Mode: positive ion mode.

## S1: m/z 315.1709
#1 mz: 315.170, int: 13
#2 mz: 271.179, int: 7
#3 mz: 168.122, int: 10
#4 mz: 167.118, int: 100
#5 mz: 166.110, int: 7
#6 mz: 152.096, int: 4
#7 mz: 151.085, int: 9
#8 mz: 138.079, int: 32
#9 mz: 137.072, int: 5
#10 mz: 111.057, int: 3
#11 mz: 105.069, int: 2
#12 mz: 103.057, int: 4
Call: Ion formula probably C18H23N2O3+. Eluted at 5.6 min.
Peaks:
  137.072 C7H9N2O+
  138.079 C7H10N2O+•
  167.118 C9H15N2O+
  315.170 precursor

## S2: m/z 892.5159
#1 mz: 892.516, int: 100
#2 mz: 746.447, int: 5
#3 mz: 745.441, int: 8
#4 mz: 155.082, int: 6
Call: Ion formula probably C45H71N7NaO10+. Eluted at 6.7 min.
Peaks:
  155.082 C7H11N2O2+
  892.516 precursor

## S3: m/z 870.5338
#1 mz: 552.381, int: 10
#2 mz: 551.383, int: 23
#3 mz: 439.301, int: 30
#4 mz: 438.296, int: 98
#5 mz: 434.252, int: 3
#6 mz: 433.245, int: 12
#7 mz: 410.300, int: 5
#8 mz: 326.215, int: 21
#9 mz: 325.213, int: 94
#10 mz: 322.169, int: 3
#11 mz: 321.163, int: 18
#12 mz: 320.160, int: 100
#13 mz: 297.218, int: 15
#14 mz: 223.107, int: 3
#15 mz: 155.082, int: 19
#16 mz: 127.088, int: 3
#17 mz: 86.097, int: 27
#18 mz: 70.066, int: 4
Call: Ion formula probably C45H72N7O10+. Eluted at 6.7 min.
Peaks:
  70.066 C4H8N+
  86.097 C5H12N+
  155.082 C7H11N2O2+
  297.218 C16H29N2O3+
  320.160 C16H22N3O4+
  438.296 C23H40N3O5+
  552.381 C33H50N3O4+

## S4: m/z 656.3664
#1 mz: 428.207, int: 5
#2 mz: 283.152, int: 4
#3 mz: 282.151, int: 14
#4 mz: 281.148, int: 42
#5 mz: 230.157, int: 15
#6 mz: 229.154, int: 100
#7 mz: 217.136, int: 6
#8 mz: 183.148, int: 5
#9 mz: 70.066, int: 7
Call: Ion formula probably C34H50N5O8+. Eluted at 5.7 min.
Peaks:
  229.154 C11H21N2O3+
  428.207 C24H30NO6+

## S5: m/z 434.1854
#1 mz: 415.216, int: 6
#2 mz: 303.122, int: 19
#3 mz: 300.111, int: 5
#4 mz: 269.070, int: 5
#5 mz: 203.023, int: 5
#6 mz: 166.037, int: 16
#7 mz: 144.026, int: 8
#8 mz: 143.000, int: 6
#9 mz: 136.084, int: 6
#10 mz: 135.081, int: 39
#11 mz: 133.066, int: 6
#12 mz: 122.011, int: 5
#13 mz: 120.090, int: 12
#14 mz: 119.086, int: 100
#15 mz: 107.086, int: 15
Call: By mass alone: 135.081 C9H11O+, 119.086 C9H11+. No confident formula. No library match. Eluted at 6.3 min.

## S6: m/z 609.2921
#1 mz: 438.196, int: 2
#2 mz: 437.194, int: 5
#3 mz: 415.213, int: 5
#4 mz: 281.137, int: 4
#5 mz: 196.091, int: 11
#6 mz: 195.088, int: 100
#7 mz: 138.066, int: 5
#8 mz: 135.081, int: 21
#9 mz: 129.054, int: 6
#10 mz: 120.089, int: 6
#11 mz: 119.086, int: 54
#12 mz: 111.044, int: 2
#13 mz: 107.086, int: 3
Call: By mass alone: 138.066 C6H8N3O+, 135.081 C9H11O+, 119.086 C9H11+. No confident formula. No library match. Eluted at 6.3 min.

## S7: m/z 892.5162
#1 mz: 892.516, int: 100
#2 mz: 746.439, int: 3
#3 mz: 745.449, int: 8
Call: Ion formula probably C45H71N7NaO10+. This scan alone may not settle the call. Eluted at 6.7 min.

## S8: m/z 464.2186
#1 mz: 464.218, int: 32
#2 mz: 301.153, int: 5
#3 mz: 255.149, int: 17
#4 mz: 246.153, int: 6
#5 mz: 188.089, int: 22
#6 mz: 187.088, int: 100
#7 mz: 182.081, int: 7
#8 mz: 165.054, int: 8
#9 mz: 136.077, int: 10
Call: Likely formula C26H29N3O5 ([M+H]+, ion C26H30N3O5+). Eluted at 5.9 min.
Peaks:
  136.077 C8H10NO+
  165.054 C9H9O3+
  182.081 C9H12NO3+
  187.088 C11H11N2O+
  255.149 C16H19N2O+
  464.218 precursor

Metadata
Source given for the study: food metagenome
Acquired on: maXis
Study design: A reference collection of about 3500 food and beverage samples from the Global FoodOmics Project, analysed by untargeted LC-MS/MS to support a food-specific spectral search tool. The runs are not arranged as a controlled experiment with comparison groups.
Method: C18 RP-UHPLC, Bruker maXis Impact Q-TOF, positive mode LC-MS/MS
Extract: ethanol
Material: food and beverage
Dataset: Global Foodomics dataset 3500
Repository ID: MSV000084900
